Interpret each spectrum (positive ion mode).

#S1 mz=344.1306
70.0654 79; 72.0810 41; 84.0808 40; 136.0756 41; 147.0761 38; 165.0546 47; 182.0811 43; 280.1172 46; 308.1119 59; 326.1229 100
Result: Tentative composition C13H23NNaO8+. Another ion of the same compound would help confirm this. RT = 0.3 min.
Peak formulas, by exact mass: 182.0811 = C9H12NO3+; 165.0546 = C9H9O3+; 84.0808 = C5H10N+; 72.0810 = C4H10N+; 70.0654 = C4H8N+

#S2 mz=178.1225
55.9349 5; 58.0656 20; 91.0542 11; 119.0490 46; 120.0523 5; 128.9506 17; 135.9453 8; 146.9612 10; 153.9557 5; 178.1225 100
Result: Likely trimethyl(phenacyl)azanium, C[N+](C)(C)CC(=O)c1ccccc1 (C11H16NO, [M]+). RT = 0.1 min.
Peak formulas, by exact mass: 178.1225 = C11H16NO+ precursor; 119.0490 = C8H7O+ (piece *CC(=O)c1ccccc1); 91.0542 = C7H7+ loss of C4H9NO; 58.0656 = C3H8N+ dimethyliminium
Chance of each structure for C11H16NO [M]+: trimethyl(phenacyl)azanium, C[N+](C)(C)CC(=O)c1ccccc1, p=0.75; none of these, p=0.25

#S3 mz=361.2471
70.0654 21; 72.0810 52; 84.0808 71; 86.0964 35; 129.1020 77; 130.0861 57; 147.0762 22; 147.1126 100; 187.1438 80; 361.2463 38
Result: Small ions: 147.1126 C6H15N2O2+, 147.0762 C5H11N2O3+, 86.0964 C5H12N+, 84.0808 C5H10N+, 72.0810 C4H10N+, 70.0654 C4H8N+. Candidate ion formulas, none certain: C21H33N2O3+ 0.35. RT = 0.3 min

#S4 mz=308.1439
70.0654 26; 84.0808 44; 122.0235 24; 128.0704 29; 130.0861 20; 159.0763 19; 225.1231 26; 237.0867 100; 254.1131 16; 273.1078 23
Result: Mass differences fit H2O + NH3 to 273.1078, 3 H2O to 254.1131. Small ions: 159.0763 C6H11N2O3+, 84.0808 C5H10N+, 70.0654 C4H8N+. RT = 0.3 min

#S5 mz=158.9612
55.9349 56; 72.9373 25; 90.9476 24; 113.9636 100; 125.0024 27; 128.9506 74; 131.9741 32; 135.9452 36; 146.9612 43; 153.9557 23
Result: Likely inorganic or metal-containing ion. RT = 0.1 min

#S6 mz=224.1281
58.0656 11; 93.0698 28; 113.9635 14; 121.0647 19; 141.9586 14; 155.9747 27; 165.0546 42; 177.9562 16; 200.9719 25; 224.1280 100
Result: Ion formula C12H18NO3+; adduct and structure open. RT = 0.2 min

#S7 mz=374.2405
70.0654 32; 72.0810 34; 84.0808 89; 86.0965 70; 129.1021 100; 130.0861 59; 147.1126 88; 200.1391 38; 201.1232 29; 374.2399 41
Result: Tentatively asparagylleucyllysine, CC(C)CC(NC(=O)C(N)CC(N)=O)C(=O)NC(CCCCN)C(=O)O or a related isomer (C16H31N5O5, [M+H]+). RT = 0.3 min.
Peak formulas, by exact mass: 374.2399 = C16H32N5O5+ precursor; 201.1232 = C9H17N2O3+; 200.1391 = C9H18N3O2+; 147.1126 = C6H15N2O2+; 130.0861 = C6H12NO2+; 86.0965 = C5H12N+; 84.0808 = C5H10N+; 72.0810 = C4H10N+; 70.0654 = C4H8N+
Chance of each structure for C16H31N5O5 [M+H]+: asparagylleucyllysine, CC(C)CC(NC(=O)C(N)CC(N)=O)C(=O)NC(CCCCN)C(=O)O, p=0.21; asparagylisoleucyllysine, CCC(C)C(NC(=O)C(N)CC(N)=O)C(=O)NC(CCCCN)C(=O)O, p=0.07; none of these, p=0.72

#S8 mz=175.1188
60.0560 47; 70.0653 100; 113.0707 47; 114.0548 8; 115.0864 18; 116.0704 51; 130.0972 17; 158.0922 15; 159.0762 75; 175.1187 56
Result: Likely Arginine, NC(N)=NCCCC(N)C(=O)O (C6H14N4O2, [M+H]+). Likely class: Carboxylic acids and derivatives. RT = 0.3 min.
Peak formulas, by exact mass: 175.1187 = C6H15N4O2+ precursor; 158.0922 = C6H12N3O2+ loss of NH3; 130.0972 = C5H12N3O+ loss of CH3NO; 116.0704 = C5H10NO2+ (piece *CCCC(N)C(=O)O); 115.0864 = C5H11N2O+ loss of CH4N2O; 114.0548 = C5H8NO2+ loss of CH7N3; 113.0707 = C5H9N2O+ loss of CH6N2O; 70.0653 = C4H8N+
Chance of each structure for C6H14N4O2 [M+H]+: Arginine, NC(N)=NCCCC(N)C(=O)O, p=0.88; none of these, p=0.12

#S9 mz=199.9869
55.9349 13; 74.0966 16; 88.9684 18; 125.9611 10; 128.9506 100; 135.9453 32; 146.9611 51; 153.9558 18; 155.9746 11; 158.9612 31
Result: Likely inorganic or metal-containing ion. RT = 0.1 min

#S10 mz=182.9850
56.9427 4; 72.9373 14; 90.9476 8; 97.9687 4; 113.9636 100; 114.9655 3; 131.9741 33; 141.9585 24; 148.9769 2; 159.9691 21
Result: Likely inorganic or metal-containing ion. RT = 0.1 min

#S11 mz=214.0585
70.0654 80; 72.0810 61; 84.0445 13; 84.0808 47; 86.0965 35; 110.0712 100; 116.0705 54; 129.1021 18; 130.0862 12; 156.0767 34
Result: Tentative composition C6H13KN3O3+. RT = 0.3 min.
Peak formulas, by exact mass: 156.0767 = C6H10N3O2+ loss of H3KO; 130.0862 = C6H12NO2+ loss of HKN2O; 116.0705 = C5H10NO2+ loss of CH3KN2O; 110.0712 = C5H8N3+; 86.0965 = C5H12N+; 84.0808 = C5H10N+; 84.0445 = C4H6NO+; 72.0810 = C4H10N+; 70.0654 = C4H8N+
Chance of each structure for C6H13N3O3 [M+K]+: Citrulline, NC(=O)NCCCC(N)C(=O)O, p=0.42; none of these, p=0.58

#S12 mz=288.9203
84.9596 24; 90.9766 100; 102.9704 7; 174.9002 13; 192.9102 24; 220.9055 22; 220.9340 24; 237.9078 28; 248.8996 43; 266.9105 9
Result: Likely inorganic or metal-containing ion. RT = 0.1 min

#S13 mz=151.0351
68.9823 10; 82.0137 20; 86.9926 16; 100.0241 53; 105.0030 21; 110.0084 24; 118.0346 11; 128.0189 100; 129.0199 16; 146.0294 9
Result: Likely magnesium adduct ion: MgC5H7N2O2+. RT = 0.2 min

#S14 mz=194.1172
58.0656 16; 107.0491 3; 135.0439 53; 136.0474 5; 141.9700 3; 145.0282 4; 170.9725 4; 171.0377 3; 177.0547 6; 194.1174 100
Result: C11H16NO2+; most likely C11H15NO2 as [M+H]+. No structure assigned. This scan alone may not settle the call. RT = 0.0 min.
Peak formulas, by exact mass: 194.1174 = C11H16NO2+ precursor; 135.0439 = C8H7O2+ loss of C3H9N; 107.0491 = C7H7O+ loss of C4H9NO; 58.0656 = C3H8N+

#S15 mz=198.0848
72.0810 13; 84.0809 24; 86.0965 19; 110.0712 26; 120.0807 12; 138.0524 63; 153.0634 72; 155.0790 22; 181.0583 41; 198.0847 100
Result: Likely Citrulline, NC(=O)NCCCC(N)C(=O)O (C6H13N3O3, [M+Na]+). RT = 0.3 min.
Peak formulas, by exact mass: 198.0847 = C6H13N3NaO3+ precursor; 181.0583 = C6H10N2NaO3+ loss of NH3; 155.0790 = C5H12N2NaO2+ loss of HNCO; 153.0634 = C5H10N2NaO2+ loss of CH3NO; 138.0524 = C5H9NNaO2+ loss of CH4N2O; 110.0712 = C5H8N3+ loss of CH5NaO3; 86.0965 = C5H12N+; 84.0809 = C5H10N+; 72.0810 = C4H10N+
Chance of each structure for C6H13N3O3 [M+Na]+: Citrulline, NC(=O)NCCCC(N)C(=O)O, p=0.79; none of these, p=0.21

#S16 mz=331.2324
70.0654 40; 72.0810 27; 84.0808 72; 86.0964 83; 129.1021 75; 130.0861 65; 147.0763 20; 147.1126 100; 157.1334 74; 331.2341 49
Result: Tentatively alanylisoleucyllysine, CCC(C)C(NC(=O)C(C)N)C(=O)NC(CCCCN)C(=O)O or a related isomer (C15H30N4O4, [M+H]+). RT = 0.3 min.
Peak formulas, by exact mass: 331.2341 = C15H31N4O4+ precursor; 157.1334 = C8H17N2O+; 147.1126 = C6H15N2O2+; 147.0763 = C5H11N2O3+; 130.0861 = C6H12NO2+; 86.0964 = C5H12N+; 84.0808 = C5H10N+; 72.0810 = C4H10N+; 70.0654 = C4H8N+
Chance of each structure for C15H30N4O4 [M+H]+: alanylisoleucyllysine, CCC(C)C(NC(=O)C(C)N)C(=O)NC(CCCCN)C(=O)O, p=0.08; alanylleucyllysine, CC(C)CC(NC(=O)C(C)N)C(=O)NC(CCCCN)C(=O)O, p=0.06; none of these, p=0.86

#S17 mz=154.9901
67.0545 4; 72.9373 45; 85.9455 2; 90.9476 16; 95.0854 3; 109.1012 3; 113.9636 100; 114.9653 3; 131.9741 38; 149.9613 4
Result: Likely inorganic or metal-containing ion. RT = 0.1 min

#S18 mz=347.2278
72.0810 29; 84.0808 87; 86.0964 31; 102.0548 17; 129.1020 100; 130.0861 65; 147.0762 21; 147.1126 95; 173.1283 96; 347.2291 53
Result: Tentatively serylisoleucyllysine, CCC(C)C(NC(=O)C(N)CO)C(=O)NC(CCCCN)C(=O)O or a related isomer (C15H30N4O5, [M+H]+). RT = 0.3 min.
Peak formulas, by exact mass: 347.2291 = C15H31N4O5+ precursor; 173.1283 = C8H17N2O2+; 147.1126 = C6H15N2O2+; 147.0762 = C5H11N2O3+; 130.0861 = C6H12NO2+; 102.0548 = C4H8NO2+; 86.0964 = C5H12N+; 84.0808 = C5H10N+; 72.0810 = C4H10N+
Chance of each structure for C15H30N4O5 [M+H]+: isoleucylseryllysine, CCC(C)C(N)C(=O)NC(CO)C(=O)NC(CCCCN)C(=O)O, p=0.13; Leu-Ser-Lys, CC(C)CC(N)C(=O)NC(CO)C(=O)NC(CCCCN)C(=O)O, p=0.09; serylisoleucyllysine, CCC(C)C(NC(=O)C(N)CO)C(=O)NC(CCCCN)C(=O)O, p=0.06; serylleucyllysine, CC(C)CC(NC(=O)C(N)CO)C(=O)NC(CCCCN)C(=O)O, p=0.05; none of these, p=0.67

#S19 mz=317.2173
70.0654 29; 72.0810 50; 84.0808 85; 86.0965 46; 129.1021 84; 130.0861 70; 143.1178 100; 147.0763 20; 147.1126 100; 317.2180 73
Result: Tentatively isoleucylglycyllysine, CCC(C)C(N)C(=O)NCC(=O)NC(CCCCN)C(=O)O or a related isomer (C14H28N4O4, [M+H]+). RT = 0.3 min.
Peak formulas, by exact mass: 317.2180 = C14H29N4O4+ precursor; 147.1126 = C6H15N2O2+; 147.0763 = C5H11N2O3+; 143.1178 = C7H15N2O+; 130.0861 = C6H12NO2+; 86.0965 = C5H12N+; 84.0808 = C5H10N+; 72.0810 = C4H10N+; 70.0654 = C4H8N+
Chance of each structure for C14H28N4O4 [M+H]+: leucylglycyllysine, CC(C)CC(N)C(=O)NCC(=O)NC(CCCCN)C(=O)O, p=0.09; isoleucylglycyllysine, CCC(C)C(N)C(=O)NCC(=O)NC(CCCCN)C(=O)O, p=0.07; glycylisoleucyllysine, CCC(C)C(NC(=O)CN)C(=O)NC(CCCCN)C(=O)O, p=0.04; none of these, p=0.80

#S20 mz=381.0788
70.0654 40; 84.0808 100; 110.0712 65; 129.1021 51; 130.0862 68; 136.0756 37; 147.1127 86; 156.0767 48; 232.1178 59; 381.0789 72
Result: Small ions: 147.1127 C6H15N2O2+, 130.0862 C6H12NO2+, 110.0712 C5H8N3+, 84.0808 C5H10N+, 70.0654 C4H8N+. RT = 0.3 min

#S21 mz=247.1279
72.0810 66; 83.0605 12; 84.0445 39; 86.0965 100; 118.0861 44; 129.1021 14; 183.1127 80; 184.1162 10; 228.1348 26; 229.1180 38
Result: C10H19N2O5+; most likely C10H18N2O5 as [M+H]+. No structure assigned. RT = 0.4 min.
Peak formulas, by exact mass: 229.1180 = C10H17N2O4+ loss of H2O; 183.1127 = C9H15N2O2+ loss of CH2O2 + H2O; 118.0861 = C5H12NO2+; 86.0965 = C5H12N+; 84.0445 = C4H6NO+; 83.0605 = C4H7N2+; 72.0810 = C4H10N+
Chance of each structure for C10H18N2O5 [M+H]+: Ile-Asp, CCC(C)C(N)C(=O)NC(CC(=O)O)C(=O)O, p=0.13; Leu-Asp, CC(C)CC(N)C(=O)NC(CC(=O)O)C(=O)O, p=0.11; Asp-Ile, CCC(C)C(NC(=O)C(N)CC(=O)O)C(=O)O, p=0.07; none of these, p=0.69

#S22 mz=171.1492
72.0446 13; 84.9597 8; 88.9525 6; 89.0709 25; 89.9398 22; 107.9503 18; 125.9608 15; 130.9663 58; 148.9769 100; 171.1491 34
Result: Tentative composition C9H19N2O+. Much of the strong signal is not assigned to this ion. RT = 0.1 min

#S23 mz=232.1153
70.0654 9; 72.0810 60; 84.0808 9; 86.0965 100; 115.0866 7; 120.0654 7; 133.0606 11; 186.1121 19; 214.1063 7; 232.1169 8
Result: Candidate ion formulas, none certain: C14H18NS+ 0.56. Top candidate: [M+H]+ of C14H17NS. Assuming C14H18NS+: fragment formulas: 86.0965 C5H12N+, 84.0808 C5H10N+, 72.0810 C4H10N+, 70.0654 C4H8N+. RT = 0.3 min

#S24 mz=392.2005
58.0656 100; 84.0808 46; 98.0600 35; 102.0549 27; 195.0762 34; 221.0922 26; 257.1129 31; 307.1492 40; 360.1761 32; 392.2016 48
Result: Tentative composition C16H30N3O8+. Another ion of the same compound would help confirm this. RT = 0.3 min.
Peak formulas, by exact mass: 392.2016 = C16H30N3O8+ precursor; 360.1761 = C15H26N3O7+ loss of CH4O; 307.1492 = C12H23N2O7+ loss of C4H7NO; 257.1129 = C11H17N2O5+; 195.0762 = C9H11N2O3+; 102.0549 = C4H8NO2+; 98.0600 = C5H8NO+; 84.0808 = C5H10N+; 58.0656 = C3H8N+

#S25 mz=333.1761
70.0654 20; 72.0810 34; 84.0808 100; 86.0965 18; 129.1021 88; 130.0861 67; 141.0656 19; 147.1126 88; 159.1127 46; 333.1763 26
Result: Tentative composition C13H25N4O6+. RT = 0.3 min.
Peak formulas, by exact mass: 333.1763 = C13H25N4O6+ precursor; 159.1127 = C7H15N2O2+; 147.1126 = C6H15N2O2+; 141.0656 = C6H9N2O2+; 130.0861 = C6H12NO2+; 86.0965 = C5H12N+; 84.0808 = C5H10N+; 72.0810 = C4H10N+; 70.0654 = C4H8N+

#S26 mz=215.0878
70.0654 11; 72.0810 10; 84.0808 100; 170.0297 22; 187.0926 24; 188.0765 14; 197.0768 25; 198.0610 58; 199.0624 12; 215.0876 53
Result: Mass differences fit NH3 to 198.0610, H2O to 197.0768, CO to 187.0926, C2H7N to 170.0297. RT = 0.2 min

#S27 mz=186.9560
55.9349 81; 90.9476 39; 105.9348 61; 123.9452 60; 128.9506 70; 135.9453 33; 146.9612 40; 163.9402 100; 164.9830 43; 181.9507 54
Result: Likely inorganic or metal-containing ion. RT = 0.1 min

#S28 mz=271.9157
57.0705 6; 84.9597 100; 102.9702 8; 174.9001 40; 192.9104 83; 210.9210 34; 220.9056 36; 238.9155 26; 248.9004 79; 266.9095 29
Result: Likely inorganic or metal-containing ion. RT = 0.1 min

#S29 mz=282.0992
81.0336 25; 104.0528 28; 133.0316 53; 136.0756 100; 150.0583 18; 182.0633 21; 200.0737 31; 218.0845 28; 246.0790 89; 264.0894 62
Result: C10H20NO6S+; most likely C10H19NO6S as [M+H]+. No structure assigned. RT = 0.3 min.
Peak formulas, by exact mass: 264.0894 = C10H18NO5S+ loss of H2O; 246.0790 = C10H16NO4S+ loss of 2 H2O; 218.0845 = C9H16NO3S+ loss of CH2O2 + H2O; 200.0737 = C9H14NO2S+ loss of CH6O4; 182.0633 = C9H12NOS+; 150.0583 = C5H12NO2S+; 133.0316 = C5H9O2S+; 104.0528 = C4H10NS+; 81.0336 = C5H5O+
Chance of each structure for C10H19NO6S [M+H]+: CSCCC(NCC(=O)C(O)C(O)CO)C(=O)O, p=0.12; none of these, p=0.88

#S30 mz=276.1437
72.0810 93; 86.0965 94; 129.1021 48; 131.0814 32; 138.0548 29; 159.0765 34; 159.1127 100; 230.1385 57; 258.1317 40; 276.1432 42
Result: Tentative composition C12H22NO6+. This scan alone may not settle the call. RT = 0.4 min.
Peak formulas, by exact mass: 276.1432 = C12H22NO6+ precursor; 230.1385 = C11H20NO4+ loss of CH2O2; 138.0548 = C7H8NO2+; 86.0965 = C5H12N+; 72.0810 = C4H10N+

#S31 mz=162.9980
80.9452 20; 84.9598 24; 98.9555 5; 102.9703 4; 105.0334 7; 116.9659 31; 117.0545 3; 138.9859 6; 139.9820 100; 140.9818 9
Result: Likely inorganic or metal-containing ion. This scan alone may not settle the call. RT = 0.1 min

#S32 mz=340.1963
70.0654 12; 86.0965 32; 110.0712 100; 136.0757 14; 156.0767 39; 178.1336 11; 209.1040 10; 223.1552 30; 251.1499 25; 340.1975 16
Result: Tentatively CC(C)CC(N)C(=O)NC(Cc1cnc[nH]1)C(=O)NC(C)C(=O)O or a related isomer (C15H25N5O4, [M+H]+). RT = 0.4 min.
Peak formulas, by exact mass: 340.1975 = C15H26N5O4+ precursor; 251.1499 = C12H19N4O2+ loss of C3H7NO2; 223.1552 = C11H19N4O+; 209.1040 = C9H13N4O2+; 178.1336 = C10H16N3+; 156.0767 = C6H10N3O2+; 110.0712 = C5H8N3+; 86.0965 = C5H12N+; 70.0654 = C4H8N+

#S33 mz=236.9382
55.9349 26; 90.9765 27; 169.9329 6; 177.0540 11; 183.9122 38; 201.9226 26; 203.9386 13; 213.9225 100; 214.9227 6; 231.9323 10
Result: Likely inorganic or metal-containing ion. RT = 0.1 min

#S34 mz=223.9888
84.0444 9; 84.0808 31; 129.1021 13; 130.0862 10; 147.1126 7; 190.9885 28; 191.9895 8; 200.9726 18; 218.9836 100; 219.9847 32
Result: Likely metal adduct ion. RT = 0.2 min

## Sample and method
Sample origin: Mus musculus
MS platform: Q Exactive
Sample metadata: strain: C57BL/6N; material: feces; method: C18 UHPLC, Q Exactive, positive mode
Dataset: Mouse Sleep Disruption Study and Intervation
